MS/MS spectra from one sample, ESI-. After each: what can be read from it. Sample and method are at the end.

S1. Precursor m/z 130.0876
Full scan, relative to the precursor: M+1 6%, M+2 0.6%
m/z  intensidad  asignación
44.998  1  CHO2-
84.082  1  C5H10N-
130.088  100  C6H12NO2- (precursor)
Composition C6H12NO2-; not identified further. This scan alone may not settle the call. (p = 0.98). Observed at 317 s. CE 77.

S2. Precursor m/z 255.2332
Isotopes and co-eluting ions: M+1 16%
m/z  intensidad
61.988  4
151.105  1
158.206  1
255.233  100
Composition C16H31O2-; not identified further. Observed at 314 s. CE 77.

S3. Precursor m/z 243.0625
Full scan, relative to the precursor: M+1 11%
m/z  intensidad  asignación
59.014  60  C2H3O2-
110.025  17  C5H4NO2-
140.036  21  C6H6NO3-
153.031  100  C6H5N2O3-
220.194  15
[M-H]- of C9H12N2O6, probably Pseudouridine, O=c1[nH]cc(C2OC(CO)C(O)C2O)c(=O)[nH]1. (p = 0.80). Observed at 313 s. CE 77.
Structure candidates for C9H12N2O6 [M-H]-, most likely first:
  80% Pseudouridine, O=c1[nH]cc(C2OC(CO)C(O)C2O)c(=O)[nH]1
  3% 5-(3,4,5-trihydroxyoxan-2-yl)-1H-pyrimidine-2,4-dione, O=c1[nH]cc(C2OCC(O)C(O)C2O)c(=O)[nH]1
  17% other

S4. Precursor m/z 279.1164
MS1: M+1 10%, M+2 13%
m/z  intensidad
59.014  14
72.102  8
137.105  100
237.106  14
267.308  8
Mass differences fit C2H2O to 237.106. Observed at 316 s. CE 77.

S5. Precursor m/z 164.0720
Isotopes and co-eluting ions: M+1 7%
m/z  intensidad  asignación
63.066  30
72.009  65  C2H2NO2-
147.046  100  C9H7O2-
164.072  59  C9H10NO2- (precursor)
[M-H]- of C9H11NO2, probably Phenylalanine, NC(Cc1ccccc1)C(=O)O. Likely class: Carboxylic acids and derivatives. (p = 0.86). Observed at 316 s. CE 77.
Structure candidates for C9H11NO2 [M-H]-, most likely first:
  86% Phenylalanine, NC(Cc1ccccc1)C(=O)O
  14% other

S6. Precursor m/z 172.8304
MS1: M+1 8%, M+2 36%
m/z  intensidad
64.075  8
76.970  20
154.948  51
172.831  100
Reads as inorganic or metal-containing ion. This scan alone may not settle the call. (p = 0.78). Observed at 316 s. CE 77.

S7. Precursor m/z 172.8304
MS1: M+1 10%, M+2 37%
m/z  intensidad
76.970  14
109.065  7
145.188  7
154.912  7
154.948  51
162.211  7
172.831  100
Reads as inorganic or metal-containing ion. (p = 0.65). Observed at 312 s. CE 77.

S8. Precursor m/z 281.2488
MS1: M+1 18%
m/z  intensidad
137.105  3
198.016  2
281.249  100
Composition C18H33O2-; not identified further. This scan alone may not settle the call. Observed at 316 s. CE 77.

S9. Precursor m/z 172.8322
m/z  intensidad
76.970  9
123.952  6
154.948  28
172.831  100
Reads as inorganic or metal-containing ion. This scan alone may not settle the call. (p = 0.78). Observed at 318 s. CE 77.

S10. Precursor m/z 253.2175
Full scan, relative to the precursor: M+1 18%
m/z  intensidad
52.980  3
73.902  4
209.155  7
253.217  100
Ion C16H29O2-, likely [M-H]- of C16H30O2; structure open. Observed at 316 s. CE 77.

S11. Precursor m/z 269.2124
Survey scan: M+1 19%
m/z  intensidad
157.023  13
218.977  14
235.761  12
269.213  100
Best ion formula, uncertain: C16H29O3-. This scan alone may not settle the call. Observed at 318 s. CE 77.

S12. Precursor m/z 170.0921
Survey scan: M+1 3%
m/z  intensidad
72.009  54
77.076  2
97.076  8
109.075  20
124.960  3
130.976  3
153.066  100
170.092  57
Mass differences fit NH3 to 153.066. Observed at 317 s. CE 77.

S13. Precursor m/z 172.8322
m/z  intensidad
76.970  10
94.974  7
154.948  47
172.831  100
Reads as inorganic or metal-containing ion. This scan alone may not settle the call. (p = 0.78). Observed at 314 s. CE 77.

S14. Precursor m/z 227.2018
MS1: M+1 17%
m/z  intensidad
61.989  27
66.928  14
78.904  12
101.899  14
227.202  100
Best ion formula, uncertain: C14H27O2-. Observed at 318 s. CE 77.

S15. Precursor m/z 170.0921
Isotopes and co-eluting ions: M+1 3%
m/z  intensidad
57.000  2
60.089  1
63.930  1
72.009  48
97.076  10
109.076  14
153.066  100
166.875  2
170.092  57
Mass differences fit NH3 to 153.066. Observed at 314 s. CE 77.

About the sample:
Species: Escherichia coli
Instrument: Thermo Orbitrap Exploris 240
Preparation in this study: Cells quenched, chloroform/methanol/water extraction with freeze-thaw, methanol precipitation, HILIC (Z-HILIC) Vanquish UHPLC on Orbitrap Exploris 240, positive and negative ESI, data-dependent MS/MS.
Time: 4 h
Strain: clinical isolate
Material: bacterial cell pellet
Dose: 4x MIC
Study: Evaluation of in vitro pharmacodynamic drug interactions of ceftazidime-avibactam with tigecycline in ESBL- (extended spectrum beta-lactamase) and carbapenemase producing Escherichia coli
